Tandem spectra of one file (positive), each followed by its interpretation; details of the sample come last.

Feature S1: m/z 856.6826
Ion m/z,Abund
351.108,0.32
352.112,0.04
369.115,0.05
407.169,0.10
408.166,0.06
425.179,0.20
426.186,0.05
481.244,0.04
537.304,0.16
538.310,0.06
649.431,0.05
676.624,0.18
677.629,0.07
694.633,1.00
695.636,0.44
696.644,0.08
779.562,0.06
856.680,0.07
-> Ion C49H94NO10+, likely [M+H]+ of C49H93NO10; structure open. (p = 0.73). RT = 16.3 min.
Structure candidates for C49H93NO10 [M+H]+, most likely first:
  gracilarioside, CCCCCCCCCCCCCCCCCCCCCCCC(O)C(=O)NC(COC1OC(CO)C(O)C(O)C1O)C(O)C(O)CC=CCCCCC1CC1CCCC, p=6%
  not listed, p=94%
Assigned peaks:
  676.624 C43H82NO4+
  694.633 C43H84NO5+
  696.644 C43H86NO5+
  856.680 C49H94NO10+ precursor

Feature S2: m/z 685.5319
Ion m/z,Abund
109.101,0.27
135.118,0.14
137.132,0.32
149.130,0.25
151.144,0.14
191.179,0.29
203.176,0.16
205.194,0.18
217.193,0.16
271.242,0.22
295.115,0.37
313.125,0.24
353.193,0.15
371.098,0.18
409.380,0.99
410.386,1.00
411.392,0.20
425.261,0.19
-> By mass alone: 135.118 C10H15+, 109.101 C8H13+. RT = 16.3 min

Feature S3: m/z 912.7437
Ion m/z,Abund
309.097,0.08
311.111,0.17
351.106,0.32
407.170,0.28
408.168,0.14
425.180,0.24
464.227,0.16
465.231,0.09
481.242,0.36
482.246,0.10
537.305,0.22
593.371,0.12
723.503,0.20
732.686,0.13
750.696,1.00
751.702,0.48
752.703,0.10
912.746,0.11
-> Losses from the precursor: C6H10O5 to 750.696, C6H12O6 to 732.686. RT = 19.0 min

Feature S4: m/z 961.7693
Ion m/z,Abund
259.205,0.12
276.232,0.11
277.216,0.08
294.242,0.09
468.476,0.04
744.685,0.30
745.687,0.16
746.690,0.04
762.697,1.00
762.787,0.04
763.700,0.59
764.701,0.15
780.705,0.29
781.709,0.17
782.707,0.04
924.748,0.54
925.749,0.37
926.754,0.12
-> Losses from the precursor: 2 H2O to 925.749, C6H12O6 to 781.709. RT = 17.5 min

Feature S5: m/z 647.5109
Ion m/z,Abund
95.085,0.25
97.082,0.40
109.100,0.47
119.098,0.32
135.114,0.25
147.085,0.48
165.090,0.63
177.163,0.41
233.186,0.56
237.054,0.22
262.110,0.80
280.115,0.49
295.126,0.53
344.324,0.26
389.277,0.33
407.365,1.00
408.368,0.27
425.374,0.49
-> Tentative formulas, best first: C35H72N2O6P+ (score 0.14, explains 90%). RT = 17.0 min

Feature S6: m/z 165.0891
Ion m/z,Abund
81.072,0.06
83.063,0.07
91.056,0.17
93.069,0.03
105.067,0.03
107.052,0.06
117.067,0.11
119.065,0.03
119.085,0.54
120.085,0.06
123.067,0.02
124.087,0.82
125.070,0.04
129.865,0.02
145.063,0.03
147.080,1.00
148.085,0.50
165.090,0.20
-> Tentative formulas, best first: C10H13O2+ (score 0.86, explains 45%). The first would be C10H12O2 as [M+H]+. If C10H13O2+: assigned ions: 147.080 C10H11O+, 119.085 C9H11+. RT = 17.1 min

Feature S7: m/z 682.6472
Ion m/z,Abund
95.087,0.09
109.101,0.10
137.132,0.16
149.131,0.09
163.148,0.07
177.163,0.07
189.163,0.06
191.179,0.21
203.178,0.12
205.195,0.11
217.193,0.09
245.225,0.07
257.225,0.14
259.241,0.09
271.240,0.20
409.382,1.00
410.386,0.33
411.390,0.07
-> Ion C46H84NO2+, likely [M+NH4]+ of C46H80O2; structure open. This scan alone may not settle the call. (p = 0.79). RT = 16.5 min.
Assigned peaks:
  95.087 C7H11+
  109.101 C8H13+
  137.132 C10H17+
  149.131 C11H17+
  163.148 C12H19+
  177.163 C13H21+
  189.163 C14H21+
  191.179 C14H23+
  203.178 C15H23+
  205.195 C15H25+
  217.193 C16H25+
  245.225 C18H29+
  257.225 C19H29+
  259.241 C19H31+
  271.240 C20H31+
  409.382 C30H49+

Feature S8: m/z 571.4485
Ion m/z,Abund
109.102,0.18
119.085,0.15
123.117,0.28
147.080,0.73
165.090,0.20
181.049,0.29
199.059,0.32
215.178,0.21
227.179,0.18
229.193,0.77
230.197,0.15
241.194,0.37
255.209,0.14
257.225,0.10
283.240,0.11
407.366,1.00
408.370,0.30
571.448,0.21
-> Best ion formula, uncertain: C40H59O2+. (p = 0.63). RT = 17.3 min.
Assigned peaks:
  109.102 C8H13+
  119.085 C9H11+
  123.117 C9H15+
  147.080 C10H11O+
  165.090 C10H13O2+
  215.178 C16H23+
  227.179 C17H23+
  229.193 C17H25+
  241.194 C18H25+
  255.209 C19H27+
  257.225 C19H29+
  283.240 C21H31+
  407.366 C30H47+
  571.448 C40H59O2+ precursor

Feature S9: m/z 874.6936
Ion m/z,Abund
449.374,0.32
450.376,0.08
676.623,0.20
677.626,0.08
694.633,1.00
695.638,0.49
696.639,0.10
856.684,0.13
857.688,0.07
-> Best ion formula, uncertain: C49H96NO11+. Another ion of the same compound would help confirm this. (p = 0.68). RT = 16.3 min.
Assigned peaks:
  449.374 C32H49O+
  676.623 C43H82NO4+
  694.633 C43H84NO5+
  856.684 C49H94NO10+

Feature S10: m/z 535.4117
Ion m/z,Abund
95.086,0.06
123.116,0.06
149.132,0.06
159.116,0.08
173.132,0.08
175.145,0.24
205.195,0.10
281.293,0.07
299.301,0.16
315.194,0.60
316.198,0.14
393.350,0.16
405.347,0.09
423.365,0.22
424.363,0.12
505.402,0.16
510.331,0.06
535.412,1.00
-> Tentative formulas, best first: C31H55N2O5+ (score 0.24, explains 90%). Losses from the precursor: CH2O to 505.402. By mass alone: 95.086 C7H11+. RT = 16.2 min

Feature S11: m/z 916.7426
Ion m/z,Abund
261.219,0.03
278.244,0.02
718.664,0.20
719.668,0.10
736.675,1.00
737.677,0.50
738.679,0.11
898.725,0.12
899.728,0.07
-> Losses from the precursor: H2O to 898.725, C6H12O6 to 736.675. RT = 18.3 min

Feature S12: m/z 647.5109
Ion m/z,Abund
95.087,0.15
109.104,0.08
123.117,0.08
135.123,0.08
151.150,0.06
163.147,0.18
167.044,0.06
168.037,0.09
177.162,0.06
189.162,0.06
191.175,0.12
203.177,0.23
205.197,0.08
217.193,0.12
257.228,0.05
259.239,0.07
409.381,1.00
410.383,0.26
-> Best ion formula, uncertain: C42H67N2O3+. Another ion of the same compound would help confirm this. (p = 0.84). RT = 18.9 min.
Assigned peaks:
  95.087 C7H11+
  123.117 C9H15+
  151.150 C11H19+
  163.147 C12H19+
  167.044 C7H7N2O3+
  177.162 C13H21+
  189.162 C14H21+
  191.175 C9H23N2O2+
  205.197 C15H25+
  257.228 C19H29+

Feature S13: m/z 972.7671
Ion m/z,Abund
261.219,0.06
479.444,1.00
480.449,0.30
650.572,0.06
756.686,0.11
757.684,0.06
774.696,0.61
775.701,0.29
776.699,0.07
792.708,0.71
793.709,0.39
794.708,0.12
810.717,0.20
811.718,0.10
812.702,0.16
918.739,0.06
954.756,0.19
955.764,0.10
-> Losses from the precursor: H2O to 954.756, C6H10O5 to 810.717, C6H12O6 to 792.708. RT = 16.3 min

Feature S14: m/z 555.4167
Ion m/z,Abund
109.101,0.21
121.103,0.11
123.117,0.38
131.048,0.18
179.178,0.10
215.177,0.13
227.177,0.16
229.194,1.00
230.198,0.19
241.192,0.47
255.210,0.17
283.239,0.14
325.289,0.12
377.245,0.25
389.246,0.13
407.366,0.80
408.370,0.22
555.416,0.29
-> Best ion formula, uncertain: C39H55O2+. This scan alone may not settle the call. (p = 0.65). RT = 16.3 min.
Assigned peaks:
  109.101 C8H13+
  121.103 C9H13+
  123.117 C9H15+
  131.048 C9H7O+
  179.178 C13H23+
  215.177 C16H23+
  227.177 C17H23+
  229.194 C17H25+
  241.192 C18H25+
  255.210 C19H27+
  283.239 C21H31+
  325.289 C24H37+
  377.245 C26H33O2+
  389.246 C27H33O2+
  407.366 C30H47+
  555.416 C39H55O2+ precursor

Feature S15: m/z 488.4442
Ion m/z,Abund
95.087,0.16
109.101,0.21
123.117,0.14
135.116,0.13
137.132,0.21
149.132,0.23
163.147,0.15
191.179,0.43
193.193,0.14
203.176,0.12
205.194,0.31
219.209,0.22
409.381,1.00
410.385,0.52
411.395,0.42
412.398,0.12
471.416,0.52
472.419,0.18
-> Ion C32H58NO2+, likely [M+NH4]+ of C32H54O2; structure open. This scan alone may not settle the call. (p = 0.88). RT = 18.2 min.
Assigned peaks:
  95.087 C7H11+
  109.101 C8H13+
  123.117 C9H15+
  135.116 C10H15+
  137.132 C10H17+
  149.132 C11H17+
  163.147 C12H19+
  191.179 C14H23+
  193.193 C14H25+
  205.194 C15H25+
  219.209 C16H27+
  409.381 C30H49+
  411.395 C30H51+
  471.416 C32H55O2+

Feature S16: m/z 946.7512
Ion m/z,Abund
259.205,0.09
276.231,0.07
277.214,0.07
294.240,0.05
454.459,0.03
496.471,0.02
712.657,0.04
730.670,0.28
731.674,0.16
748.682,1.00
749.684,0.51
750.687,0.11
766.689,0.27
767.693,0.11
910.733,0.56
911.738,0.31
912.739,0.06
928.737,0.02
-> Losses from the precursor: 2 H2O to 910.733, C6H12O6 to 766.689. RT = 16.9 min

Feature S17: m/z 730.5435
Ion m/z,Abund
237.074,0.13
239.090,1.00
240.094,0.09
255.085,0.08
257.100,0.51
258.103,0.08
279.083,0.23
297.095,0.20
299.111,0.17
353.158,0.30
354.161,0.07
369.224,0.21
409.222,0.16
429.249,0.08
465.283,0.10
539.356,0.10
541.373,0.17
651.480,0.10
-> Tentative formulas, best first: C40H77NO8P+ (score 0.10, explains 100%). RT = 16.3 min

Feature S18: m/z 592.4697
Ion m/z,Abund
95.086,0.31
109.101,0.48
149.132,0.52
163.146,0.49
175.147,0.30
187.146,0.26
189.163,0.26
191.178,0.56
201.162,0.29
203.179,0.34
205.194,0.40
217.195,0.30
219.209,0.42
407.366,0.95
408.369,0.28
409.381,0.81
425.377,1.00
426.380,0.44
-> Tentative formulas, best first: C39H62NO3+ (score 0.31, explains 96%); C34H62N3O5+ (score 0.08, explains 100%). By mass alone: 95.086 C7H11+. RT = 15.7 min

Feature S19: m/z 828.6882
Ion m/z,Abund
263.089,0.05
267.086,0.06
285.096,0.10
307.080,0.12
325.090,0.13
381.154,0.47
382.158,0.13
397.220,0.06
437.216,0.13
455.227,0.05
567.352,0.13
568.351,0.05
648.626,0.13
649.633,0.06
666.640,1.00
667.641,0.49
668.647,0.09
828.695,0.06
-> Losses from the precursor: C6H10O5 to 666.640, C6H12O6 to 648.626. RT = 19.2 min

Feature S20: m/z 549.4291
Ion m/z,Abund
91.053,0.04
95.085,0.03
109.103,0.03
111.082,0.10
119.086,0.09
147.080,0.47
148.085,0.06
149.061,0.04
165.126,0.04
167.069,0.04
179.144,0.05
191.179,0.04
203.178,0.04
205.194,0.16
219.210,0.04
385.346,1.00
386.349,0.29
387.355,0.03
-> Tentative formulas, best first: C37H57O3+ (score 0.56, explains 93%); C32H57N2O5+ (score 0.11, explains 100%). If C37H57O3+: main product ions: 385.346 C27H45O+, 205.194 C15H25+, 203.178 C15H23+, 191.179 C14H23+, 179.144 C12H19O+, 167.069 C9H11O3+, 149.061 C9H9O2+, 147.080 C10H11O+, 119.086 C9H11+, 111.082 C7H11O+. RT = 16.8 min

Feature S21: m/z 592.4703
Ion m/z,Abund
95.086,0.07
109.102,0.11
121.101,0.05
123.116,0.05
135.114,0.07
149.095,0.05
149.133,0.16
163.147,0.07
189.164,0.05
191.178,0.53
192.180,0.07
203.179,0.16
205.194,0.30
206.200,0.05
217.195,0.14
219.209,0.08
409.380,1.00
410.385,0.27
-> Ion C39H62NO3+, likely [M+NH4]+ of C39H58O3; structure open. (p = 0.77). RT = 17.6 min.
Assigned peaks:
  95.086 C7H11+
  109.102 C8H13+
  121.101 C9H13+
  123.116 C9H15+
  149.095 C10H13O+
  149.133 C11H17+
  163.147 C12H19+
  189.164 C14H21+
  191.178 C14H23+
  203.179 C15H23+
  205.194 C15H25+
  217.195 C16H25+
  219.209 C16H27+
  409.380 C30H49+

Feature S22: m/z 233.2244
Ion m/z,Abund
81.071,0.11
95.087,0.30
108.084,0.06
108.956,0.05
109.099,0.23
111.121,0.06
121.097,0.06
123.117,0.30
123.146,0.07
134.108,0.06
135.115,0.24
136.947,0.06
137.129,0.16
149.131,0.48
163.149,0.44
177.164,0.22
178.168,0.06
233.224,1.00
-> Best ion formula, uncertain: C17H29+. (p = 0.85). RT = 16.8 min.
Assigned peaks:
  81.071 C6H9+
  95.087 C7H11+
  109.099 C8H13+
  123.117 C9H15+
  135.115 C10H15+
  149.131 C11H17+
  163.149 C12H19+
  177.164 C13H21+
  233.224 C17H29+ precursor

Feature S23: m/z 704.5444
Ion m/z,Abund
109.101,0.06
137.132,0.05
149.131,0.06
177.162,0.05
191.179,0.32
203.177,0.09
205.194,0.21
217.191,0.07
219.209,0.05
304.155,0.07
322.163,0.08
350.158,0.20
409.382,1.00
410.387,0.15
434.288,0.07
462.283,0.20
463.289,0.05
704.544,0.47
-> Tentative formulas, best first: C42H74NO7+ (score 0.35, explains 96%). RT = 18.1 min

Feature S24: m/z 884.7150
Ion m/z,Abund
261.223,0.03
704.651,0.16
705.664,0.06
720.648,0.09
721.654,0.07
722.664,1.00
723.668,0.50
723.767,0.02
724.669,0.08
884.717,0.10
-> Losses from the precursor: C6H10O5 to 722.664, C6H12O6 to 704.651. RT = 17.7 min

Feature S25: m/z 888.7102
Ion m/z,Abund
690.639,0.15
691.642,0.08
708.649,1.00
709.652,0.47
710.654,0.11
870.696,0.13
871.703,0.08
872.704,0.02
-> Likely the lipid HexCer 44:1;O5 (C50H97NO11, [M+H]+). (p = 0.81). RT = 17.1 min.
Assigned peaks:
  690.639 C44H84NO4+
  691.642 C48H83O2+
  708.649 C44H86NO5+
  870.696 C50H96NO10+

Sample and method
Source given for the study: eudicotyledons
Mass spectrometer: Maxis II q-TOF
Preparation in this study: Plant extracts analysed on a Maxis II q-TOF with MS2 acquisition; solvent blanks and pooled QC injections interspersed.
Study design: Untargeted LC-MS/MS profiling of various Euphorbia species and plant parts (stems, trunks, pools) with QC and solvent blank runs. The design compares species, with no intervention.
Material: main branch
Project: Various plant parts
Repository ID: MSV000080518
